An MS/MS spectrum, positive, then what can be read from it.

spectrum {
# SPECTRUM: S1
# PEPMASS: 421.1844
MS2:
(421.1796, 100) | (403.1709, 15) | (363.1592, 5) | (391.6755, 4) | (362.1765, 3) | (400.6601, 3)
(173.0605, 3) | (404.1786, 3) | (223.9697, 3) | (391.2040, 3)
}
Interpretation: Best ion formula, uncertain: C20H30NaO8+. Another ion of the same compound would help confirm this. Elutes at 158 s.

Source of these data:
Source: Homo sapiens
Instrument: maXis impact HD
Material: stool (fecal swab)
Method: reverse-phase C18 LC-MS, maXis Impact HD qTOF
Extract: 90% ethanol-water
Study: American Gut Phase 1 - Metabolomics
Accession: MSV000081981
